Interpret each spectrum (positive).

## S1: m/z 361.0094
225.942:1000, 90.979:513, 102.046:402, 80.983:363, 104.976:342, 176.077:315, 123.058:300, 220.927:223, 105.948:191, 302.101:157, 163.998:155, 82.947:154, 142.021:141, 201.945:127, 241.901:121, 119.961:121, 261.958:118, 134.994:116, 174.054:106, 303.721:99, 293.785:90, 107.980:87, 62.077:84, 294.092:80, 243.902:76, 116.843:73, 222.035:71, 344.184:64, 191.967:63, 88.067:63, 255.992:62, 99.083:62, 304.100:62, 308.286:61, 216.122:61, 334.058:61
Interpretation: Likely inorganic or metal-containing ion. A better scan would help confirm this. It comes off at 7.9 min.

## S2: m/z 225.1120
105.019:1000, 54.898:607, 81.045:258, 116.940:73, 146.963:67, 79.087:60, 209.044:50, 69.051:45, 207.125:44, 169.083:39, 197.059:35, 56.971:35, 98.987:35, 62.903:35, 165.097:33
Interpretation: Composition C12H17O4+; not identified further. A better scan would help confirm this. It comes off at 7.9 min.

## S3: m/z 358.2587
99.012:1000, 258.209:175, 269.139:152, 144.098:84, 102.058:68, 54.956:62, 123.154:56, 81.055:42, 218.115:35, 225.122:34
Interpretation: Tentative composition C19H36NO5+. A better scan would help confirm this. Some main peaks are unassigned, so the spectrum may be mixed. It comes off at 7.9 min.

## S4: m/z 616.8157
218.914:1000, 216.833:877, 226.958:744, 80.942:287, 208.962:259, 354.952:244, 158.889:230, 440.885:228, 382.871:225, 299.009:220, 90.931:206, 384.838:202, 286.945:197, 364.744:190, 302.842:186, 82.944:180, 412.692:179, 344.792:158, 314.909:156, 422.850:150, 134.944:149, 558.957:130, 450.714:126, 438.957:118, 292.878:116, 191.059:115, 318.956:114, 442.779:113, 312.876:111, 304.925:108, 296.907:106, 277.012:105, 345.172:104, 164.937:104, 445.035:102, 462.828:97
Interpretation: Likely inorganic or metal-containing ion. A better scan would help confirm this. It comes off at 7.9 min.

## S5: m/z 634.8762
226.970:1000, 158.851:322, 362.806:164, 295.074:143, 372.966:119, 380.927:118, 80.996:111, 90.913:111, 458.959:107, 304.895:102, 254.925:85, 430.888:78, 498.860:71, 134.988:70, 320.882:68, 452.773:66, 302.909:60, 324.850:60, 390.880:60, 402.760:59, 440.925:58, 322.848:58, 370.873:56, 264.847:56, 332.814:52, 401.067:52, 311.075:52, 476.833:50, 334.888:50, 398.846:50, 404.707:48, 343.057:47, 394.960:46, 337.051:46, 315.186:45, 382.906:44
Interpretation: Likely inorganic or metal-containing ion. It comes off at 7.9 min.

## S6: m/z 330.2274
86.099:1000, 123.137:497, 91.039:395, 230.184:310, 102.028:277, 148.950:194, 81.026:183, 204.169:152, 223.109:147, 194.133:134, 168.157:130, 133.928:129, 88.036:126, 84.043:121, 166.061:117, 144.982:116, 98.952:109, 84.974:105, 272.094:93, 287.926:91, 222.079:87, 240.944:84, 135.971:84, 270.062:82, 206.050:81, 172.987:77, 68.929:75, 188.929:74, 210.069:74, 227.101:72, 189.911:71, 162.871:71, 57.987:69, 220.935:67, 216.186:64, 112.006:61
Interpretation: Tentative composition C17H32NO5+. Some main peaks are unassigned, so the spectrum may be mixed. It comes off at 7.9 min.

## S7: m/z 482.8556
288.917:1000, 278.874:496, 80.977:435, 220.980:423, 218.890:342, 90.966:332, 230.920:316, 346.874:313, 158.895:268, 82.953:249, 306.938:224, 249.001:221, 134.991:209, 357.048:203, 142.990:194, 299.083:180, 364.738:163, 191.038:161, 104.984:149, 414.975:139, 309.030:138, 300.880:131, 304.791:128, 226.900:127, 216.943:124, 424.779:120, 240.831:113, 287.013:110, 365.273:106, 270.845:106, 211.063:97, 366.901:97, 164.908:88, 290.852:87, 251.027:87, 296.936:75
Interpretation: Likely inorganic or metal-containing ion. It comes off at 7.9 min.

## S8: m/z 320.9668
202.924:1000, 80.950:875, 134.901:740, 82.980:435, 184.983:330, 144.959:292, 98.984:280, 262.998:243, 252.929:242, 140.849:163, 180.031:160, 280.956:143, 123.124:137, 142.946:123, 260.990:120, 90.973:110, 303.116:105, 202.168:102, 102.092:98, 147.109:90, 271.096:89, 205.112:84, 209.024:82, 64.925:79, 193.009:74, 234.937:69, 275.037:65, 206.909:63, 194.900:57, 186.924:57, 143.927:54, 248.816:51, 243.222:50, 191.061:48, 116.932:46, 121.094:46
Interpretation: Likely inorganic or metal-containing ion. It comes off at 7.9 min.

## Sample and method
Organism or sample type: Homo sapiens
MS platform: Orbitrap Eclipse
Preparation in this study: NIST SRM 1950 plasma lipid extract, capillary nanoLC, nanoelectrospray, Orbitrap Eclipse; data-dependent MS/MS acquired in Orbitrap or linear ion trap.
Method: MS/MS in quadrupole linear ion trap
Material: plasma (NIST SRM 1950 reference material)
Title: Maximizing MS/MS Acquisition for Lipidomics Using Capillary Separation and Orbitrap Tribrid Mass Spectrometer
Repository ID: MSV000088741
